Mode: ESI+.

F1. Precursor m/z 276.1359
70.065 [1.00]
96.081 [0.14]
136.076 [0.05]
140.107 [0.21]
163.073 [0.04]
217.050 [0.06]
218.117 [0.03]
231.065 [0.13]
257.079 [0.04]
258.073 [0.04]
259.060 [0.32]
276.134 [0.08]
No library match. No confident formula. Fragments with one fitting formula: 140.107 C8H14NO+, 96.081 C6H10N+, 70.065 C4H8N+. RT 2.5 min.

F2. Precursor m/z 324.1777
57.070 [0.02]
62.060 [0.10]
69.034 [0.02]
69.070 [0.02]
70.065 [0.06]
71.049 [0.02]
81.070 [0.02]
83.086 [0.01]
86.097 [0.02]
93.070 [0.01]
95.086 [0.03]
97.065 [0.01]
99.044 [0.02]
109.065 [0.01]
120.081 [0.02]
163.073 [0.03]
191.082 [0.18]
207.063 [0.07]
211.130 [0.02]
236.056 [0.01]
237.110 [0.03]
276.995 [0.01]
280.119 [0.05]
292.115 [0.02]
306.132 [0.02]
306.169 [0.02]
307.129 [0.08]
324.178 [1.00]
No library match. No confident formula. Fragments with one fitting formula: 120.081 C8H10N+, 109.065 C7H9O+, 99.044 C5H7O2+, 97.065 C6H9O+, 95.086 C7H11+, 93.070 C7H9+, 86.097 C5H12N+, 83.086 C6H11+, 81.070 C6H9+, 71.049 C4H7O+, 70.065 C4H8N+, 69.070 C5H9+, 69.034 C4H5O+, 62.060 C2H8NO+, 57.070 C4H9+. RT 2.6 min.

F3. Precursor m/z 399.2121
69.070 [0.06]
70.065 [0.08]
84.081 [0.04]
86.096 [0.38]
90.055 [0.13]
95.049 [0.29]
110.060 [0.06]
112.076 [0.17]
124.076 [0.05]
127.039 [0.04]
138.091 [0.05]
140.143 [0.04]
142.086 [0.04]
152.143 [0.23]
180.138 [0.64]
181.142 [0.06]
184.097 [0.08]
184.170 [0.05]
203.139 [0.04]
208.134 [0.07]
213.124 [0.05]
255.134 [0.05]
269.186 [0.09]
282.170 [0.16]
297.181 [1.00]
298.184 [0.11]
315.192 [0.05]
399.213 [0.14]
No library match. Formula candidates: C19H31N2O7+, score 0.32. Fragments with one fitting formula: 152.143 C10H18N+, 124.076 C7H10NO+, 112.076 C6H10NO+, 110.060 C6H8NO+, 95.049 C6H7O+, 90.055 C3H8NO2+, 86.096 C5H12N+, 70.065 C4H8N+, 69.070 C5H9+. RT 2.8 min.

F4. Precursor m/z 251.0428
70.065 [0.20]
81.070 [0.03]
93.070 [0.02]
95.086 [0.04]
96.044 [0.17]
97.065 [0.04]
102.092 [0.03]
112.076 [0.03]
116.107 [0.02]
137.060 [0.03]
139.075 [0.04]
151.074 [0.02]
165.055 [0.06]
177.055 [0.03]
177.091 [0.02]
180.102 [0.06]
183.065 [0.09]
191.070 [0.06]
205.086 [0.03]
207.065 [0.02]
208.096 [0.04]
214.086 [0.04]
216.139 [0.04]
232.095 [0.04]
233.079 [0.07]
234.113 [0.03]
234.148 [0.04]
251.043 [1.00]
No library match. No confident formula. Fragments with one fitting formula: 112.076 C6H10NO+, 102.092 C5H12NO+, 97.065 C6H9O+, 96.044 C5H6NO+, 70.065 C4H8N+. RT 2.7 min.

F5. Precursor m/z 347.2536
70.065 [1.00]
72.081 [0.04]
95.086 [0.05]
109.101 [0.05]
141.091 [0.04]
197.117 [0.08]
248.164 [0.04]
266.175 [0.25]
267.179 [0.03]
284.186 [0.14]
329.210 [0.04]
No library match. Formula candidates: C17H35N2O5+, score 0.20. Fragments with one fitting formula: 109.101 C8H13+, 70.065 C4H8N+. RT 2.5 min.

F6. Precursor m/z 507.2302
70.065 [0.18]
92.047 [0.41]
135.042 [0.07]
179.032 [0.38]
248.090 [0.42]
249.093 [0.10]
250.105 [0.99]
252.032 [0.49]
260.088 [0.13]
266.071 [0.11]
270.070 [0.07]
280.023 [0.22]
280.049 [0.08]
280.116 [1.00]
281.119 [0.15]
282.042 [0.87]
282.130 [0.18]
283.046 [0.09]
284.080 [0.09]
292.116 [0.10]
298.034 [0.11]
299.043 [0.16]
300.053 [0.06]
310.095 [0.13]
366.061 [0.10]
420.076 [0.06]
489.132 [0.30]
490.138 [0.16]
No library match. No confident formula. Fragments with one fitting formula: 70.065 C4H8N+. RT 2.3 min.

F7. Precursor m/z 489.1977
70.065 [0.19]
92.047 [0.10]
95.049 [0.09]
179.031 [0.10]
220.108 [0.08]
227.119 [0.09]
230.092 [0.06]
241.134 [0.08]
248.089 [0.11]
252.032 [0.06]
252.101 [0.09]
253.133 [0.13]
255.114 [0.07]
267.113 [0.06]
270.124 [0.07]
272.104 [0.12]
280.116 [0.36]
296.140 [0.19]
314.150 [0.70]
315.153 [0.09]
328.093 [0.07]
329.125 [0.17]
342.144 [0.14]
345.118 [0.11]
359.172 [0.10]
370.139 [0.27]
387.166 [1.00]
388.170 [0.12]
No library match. No confident formula. Fragments with one fitting formula: 95.049 C6H7O+, 70.065 C4H8N+. RT 2.4 min.

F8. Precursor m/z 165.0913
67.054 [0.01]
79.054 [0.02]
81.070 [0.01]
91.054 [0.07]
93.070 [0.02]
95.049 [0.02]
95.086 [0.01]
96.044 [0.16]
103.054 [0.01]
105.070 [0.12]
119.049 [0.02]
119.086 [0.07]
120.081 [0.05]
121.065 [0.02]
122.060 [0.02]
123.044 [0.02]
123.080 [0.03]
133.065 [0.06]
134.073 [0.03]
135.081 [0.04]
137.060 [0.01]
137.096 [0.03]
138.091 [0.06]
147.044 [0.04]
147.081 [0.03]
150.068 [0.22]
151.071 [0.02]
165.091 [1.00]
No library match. No confident formula. Losses from the precursor: CH2O to 135.081, CH4O to 133.065, CH2O2 to 119.086, C2H4O2 to 105.070. Fragments with one fitting formula: 137.096 C9H13O+, 137.060 C8H9O2+, 135.081 C9H11O+, 123.080 C8H11O+, 123.044 C7H7O2+, 122.060 C7H8NO+, 121.065 C8H9O+, 120.081 C8H10N+, 119.086 C9H11+, 105.070 C8H9+, 103.054 C8H7+, 96.044 C5H6NO+, 95.086 C7H11+, 95.049 C6H7O+, 93.070 C7H9+, 91.054 C7H7+, 81.070 C6H9+, 79.054 C6H7+, 67.054 C5H7+. RT 3.0 min.

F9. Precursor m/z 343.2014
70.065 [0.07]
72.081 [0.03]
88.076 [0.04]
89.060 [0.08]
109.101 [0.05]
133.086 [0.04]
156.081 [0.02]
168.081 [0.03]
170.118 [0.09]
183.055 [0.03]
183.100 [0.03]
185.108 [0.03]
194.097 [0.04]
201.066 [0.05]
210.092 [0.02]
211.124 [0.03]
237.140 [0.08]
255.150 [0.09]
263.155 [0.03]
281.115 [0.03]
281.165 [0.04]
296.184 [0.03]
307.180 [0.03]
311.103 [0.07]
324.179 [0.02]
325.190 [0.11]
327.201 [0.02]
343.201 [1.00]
Best ion formula, uncertain: C20H27N2O3+. (p = 0.58). RT 2.4 min.
Peak formulas, by exact mass: 70.065 = C4H8N+; 72.081 = C4H10N+; 88.076 = C4H10NO+; 109.101 = C8H13+; 156.081 = C11H10N+; 168.081 = C12H10N+; 170.118 = C9H16NO2+; 183.055 = C11H7N2O+; 185.108 = C12H13N2+; 194.097 = C14H12N+; 201.066 = C11H9N2O2+; 210.092 = C14H12NO+; 211.124 = C14H15N2+; 237.140 = C16H17N2+; 255.150 = C16H19N2O+ loss of C4H8O2; 263.155 = C18H19N2+ loss of C2H8O3; 281.165 = C18H21N2O+ loss of C2H6O2; 307.180 = C20H23N2O+ loss of 2 H2O; 343.201 = precursor

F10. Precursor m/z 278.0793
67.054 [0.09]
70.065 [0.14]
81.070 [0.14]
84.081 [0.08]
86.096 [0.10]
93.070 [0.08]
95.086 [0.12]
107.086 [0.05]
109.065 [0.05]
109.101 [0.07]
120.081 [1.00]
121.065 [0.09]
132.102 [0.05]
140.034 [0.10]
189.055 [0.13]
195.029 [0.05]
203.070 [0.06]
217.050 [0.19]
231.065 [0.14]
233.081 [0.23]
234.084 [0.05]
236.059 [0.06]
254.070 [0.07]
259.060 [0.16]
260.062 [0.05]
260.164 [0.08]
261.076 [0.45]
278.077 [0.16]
Best ion formula, uncertain: C12H17KNO4+. This ion alone may not settle the call. (p = 0.79). RT 2.7 min.
Peak formulas, by exact mass: 67.054 = C5H7+; 70.065 = C4H8N+; 81.070 = C6H9+; 84.081 = C5H10N+; 86.096 = C5H12N+; 93.070 = C7H9+; 95.086 = C7H11+; 107.086 = C8H11+; 109.065 = C7H9O+; 109.101 = C8H13+; 120.081 = C8H10N+; 121.065 = C8H9O+; 132.102 = C6H14NO2+; 140.034 = C6H6NO3+; 189.055 = C11H9O3+ loss of CH8KNO; 203.070 = C12H11O3+ loss of H6KNO; 217.050 = C10H12KNO2+•; 231.065 = C11H14KNO2+•; 233.081 = C11H16KNO2+•; 259.060 = C12H14KNO3+•; 261.076 = C12H16KNO3+•; 278.077 = precursor

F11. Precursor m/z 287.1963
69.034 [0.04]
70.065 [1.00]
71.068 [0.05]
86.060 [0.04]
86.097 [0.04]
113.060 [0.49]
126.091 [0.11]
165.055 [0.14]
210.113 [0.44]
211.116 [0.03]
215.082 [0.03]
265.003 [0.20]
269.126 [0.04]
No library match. Formula candidates: C14H27N2O4+, score 0.22. Fragments with one fitting formula: 126.091 C7H12NO+, 113.060 C6H9O2+, 70.065 C4H8N+. RT 2.5 min.

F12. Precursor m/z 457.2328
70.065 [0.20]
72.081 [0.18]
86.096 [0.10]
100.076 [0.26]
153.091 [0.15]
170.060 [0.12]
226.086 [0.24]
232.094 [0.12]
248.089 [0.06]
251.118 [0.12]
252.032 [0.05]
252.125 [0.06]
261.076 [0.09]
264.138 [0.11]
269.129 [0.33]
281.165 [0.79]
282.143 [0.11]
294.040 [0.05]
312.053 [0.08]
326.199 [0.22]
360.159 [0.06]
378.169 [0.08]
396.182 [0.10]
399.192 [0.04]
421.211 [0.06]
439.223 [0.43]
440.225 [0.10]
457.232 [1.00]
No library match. Formula candidates: C25H33N2O6+, score 0.69. Top candidate: [M+H]+ of C25H32N2O6. Assuming C25H33N2O6+: assigned ions: 439.223 C25H31N2O5+, 421.211 C25H29N2O4+, 399.192 C22H27N2O5+, 396.182 C23H26NO5+, 378.169 C23H24NO4+, 360.159 C23H22NO3+, 281.165 C18H21N2O+, 269.129 C16H17N2O2+, 264.138 C18H18NO+, 261.076 C14H13O5+, 251.118 C16H15N2O+, 226.086 C14H12NO2+, 170.060 C11H8NO+, 153.091 C9H13O2+, 100.076 C5H10NO+, 86.096 C5H12N+, 72.081 C4H10N+, 70.065 C4H8N+. Losses from the precursor: H2O to 439.223. RT 2.7 min.

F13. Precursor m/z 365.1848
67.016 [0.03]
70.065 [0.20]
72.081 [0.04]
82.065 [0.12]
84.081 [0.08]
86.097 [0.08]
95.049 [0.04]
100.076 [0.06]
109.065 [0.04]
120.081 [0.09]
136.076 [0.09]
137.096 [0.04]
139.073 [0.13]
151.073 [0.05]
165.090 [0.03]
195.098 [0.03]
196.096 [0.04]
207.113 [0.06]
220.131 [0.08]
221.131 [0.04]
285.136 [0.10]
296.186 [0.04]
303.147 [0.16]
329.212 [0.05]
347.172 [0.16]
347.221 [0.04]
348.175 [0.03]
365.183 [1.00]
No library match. No confident formula. Fragments with one fitting formula: 137.096 C9H13O+, 136.076 C8H10NO+, 120.081 C8H10N+, 109.065 C7H9O+, 100.076 C5H10NO+, 95.049 C6H7O+, 86.097 C5H12N+, 84.081 C5H10N+, 82.065 C5H8N+, 72.081 C4H10N+, 70.065 C4H8N+. RT 2.6 min.

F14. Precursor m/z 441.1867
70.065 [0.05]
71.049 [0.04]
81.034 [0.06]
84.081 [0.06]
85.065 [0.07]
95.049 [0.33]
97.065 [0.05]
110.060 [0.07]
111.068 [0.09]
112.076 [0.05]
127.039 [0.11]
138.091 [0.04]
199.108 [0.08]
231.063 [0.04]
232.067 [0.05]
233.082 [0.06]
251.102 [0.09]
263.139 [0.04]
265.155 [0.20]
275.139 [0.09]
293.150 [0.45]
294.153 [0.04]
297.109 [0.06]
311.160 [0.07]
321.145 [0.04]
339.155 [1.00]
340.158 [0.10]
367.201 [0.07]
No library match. Formula candidates: C20H29N2O9+, score 0.70. Top candidate: [M+H]+ of C20H28N2O9. Assuming C20H29N2O9+: fragment formulas: 339.155 C16H23N2O6+, 321.145 C16H21N2O5+, 311.160 C15H23N2O5+, 297.109 C13H17N2O6+, 293.150 C15H21N2O4+, 275.139 C15H19N2O3+, 265.155 C14H21N2O3+, 263.139 C14H19N2O3+, 251.102 C12H15N2O4+, 233.082 C13H13O4+, 232.067 C5H14NO9+, 199.108 C9H15N2O3+, 138.091 C8H12NO+, 127.039 C6H7O3+, 112.076 C6H10NO+, 110.060 C6H8NO+, 97.065 C6H9O+, 95.049 C6H7O+, 85.065 C5H9O+, 84.081 C5H10N+, 81.034 C5H5O+, 71.049 C4H7O+, 70.065 C4H8N+. Losses from the precursor: C6H8O6 to 265.155. RT 2.8 min.

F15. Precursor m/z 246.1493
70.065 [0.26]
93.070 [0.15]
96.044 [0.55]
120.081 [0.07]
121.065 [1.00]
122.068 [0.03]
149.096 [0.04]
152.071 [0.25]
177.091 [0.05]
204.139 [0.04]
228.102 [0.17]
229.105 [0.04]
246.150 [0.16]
Ion C15H20NO2+, likely [M+H]+ of C15H19NO2; structure open. (p = 0.77). RT 3.0 min.
Structure candidates for C15H19NO2 [M+H]+, most likely first: CC=CC=CC=CC(=O)C(C)C(=O)N1C=CCC1 (in silico): 0.16; not listed: 0.84
Peak formulas, by exact mass: 70.065 = C4H8N+; 93.070 = C7H9+; 96.044 = C5H6NO+; 120.081 = C8H10N+; 121.065 = C8H9O+; 152.071 = C8H10NO2+ loss of C7H10; 177.091 = C11H13O2+ loss of C4H7N; 246.150 = precursor

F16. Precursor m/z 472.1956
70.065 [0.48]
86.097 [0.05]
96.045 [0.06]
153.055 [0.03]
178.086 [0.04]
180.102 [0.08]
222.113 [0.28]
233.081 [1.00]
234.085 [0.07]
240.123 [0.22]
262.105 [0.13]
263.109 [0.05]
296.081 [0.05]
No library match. No confident formula. Fragments with one fitting formula: 96.045 C5H6NO+, 86.097 C5H12N+, 70.065 C4H8N+. RT 2.8 min.

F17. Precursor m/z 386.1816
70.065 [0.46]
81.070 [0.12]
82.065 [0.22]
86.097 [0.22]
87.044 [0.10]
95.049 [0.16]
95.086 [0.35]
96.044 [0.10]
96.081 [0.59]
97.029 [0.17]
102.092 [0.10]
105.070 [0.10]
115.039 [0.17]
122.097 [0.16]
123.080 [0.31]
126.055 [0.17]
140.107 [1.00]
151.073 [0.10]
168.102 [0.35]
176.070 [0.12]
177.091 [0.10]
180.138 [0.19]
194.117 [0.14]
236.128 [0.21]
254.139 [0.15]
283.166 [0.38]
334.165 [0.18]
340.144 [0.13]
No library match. Formula candidates: C18H28NO8+, score 0.81. Assuming C18H28NO8+: fragments: 254.139 C13H20NO4+, 236.128 C13H18NO3+, 194.117 C11H16NO2+, 180.138 C11H18NO+, 177.091 C11H13O2+, 176.070 C10H10NO2+, 168.102 C9H14NO2+, 123.080 C8H11O+, 115.039 C5H7O3+, 105.070 C8H9+, 97.029 C5H5O2+, 95.086 C7H11+, 95.049 C6H7O+, 87.044 C4H7O2+, 81.070 C6H9+. Losses from the precursor: C5H8O4 to 254.139. RT 2.5 min.

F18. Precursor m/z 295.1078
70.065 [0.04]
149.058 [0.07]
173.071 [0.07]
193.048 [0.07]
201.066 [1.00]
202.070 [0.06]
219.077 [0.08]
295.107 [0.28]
Ion C17H15N2O3+, likely [M+H]+ of C17H14N2O3; structure open. (p = 0.90). RT 2.9 min.
Peak formulas, by exact mass: 173.071 = C10H9N2O+; 201.066 = C11H9N2O2+ loss of C6H6O; 219.077 = C11H11N2O3+ loss of C6H4; 295.107 = precursor

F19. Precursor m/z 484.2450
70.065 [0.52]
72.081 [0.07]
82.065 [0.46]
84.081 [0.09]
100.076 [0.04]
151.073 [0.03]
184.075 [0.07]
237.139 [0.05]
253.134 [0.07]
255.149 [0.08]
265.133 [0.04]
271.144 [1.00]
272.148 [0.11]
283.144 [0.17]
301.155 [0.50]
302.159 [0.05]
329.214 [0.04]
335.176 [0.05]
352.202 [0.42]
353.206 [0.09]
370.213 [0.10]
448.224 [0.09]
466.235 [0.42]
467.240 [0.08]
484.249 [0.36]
Best ion formula, uncertain: C26H34N3O6+. (p = 0.79). RT 3.0 min.
Peak formulas, by exact mass: 70.065 = C4H8N+; 72.081 = C4H10N+; 82.065 = C5H8N+; 84.081 = C5H10N+; 184.075 = C12H10NO+; 237.139 = C16H17N2+; 253.134 = C16H17N2O+; 255.149 = C16H19N2O+; 265.133 = C17H17N2O+; 271.144 = C16H19N2O2+; 283.144 = C17H19N2O2+; 301.155 = C17H21N2O3+; 335.176 = C21H23N2O2+; 352.202 = C21H26N3O2+; 370.213 = C21H28N3O3+; 448.224 = C26H30N3O4+ loss of 2 H2O; 466.235 = C26H32N3O5+ loss of H2O; 484.249 = precursor

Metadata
Source given for the study: Alternaria
Instrument: Q Exactive
Study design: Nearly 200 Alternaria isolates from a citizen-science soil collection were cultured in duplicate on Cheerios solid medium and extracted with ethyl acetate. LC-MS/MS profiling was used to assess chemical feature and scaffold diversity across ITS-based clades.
Material: fungal culture extract
Extract: ethyl acetate
Method: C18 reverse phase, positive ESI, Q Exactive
Time: 3 weeks
Dataset: Chemical and Genetic Fungal Diversity
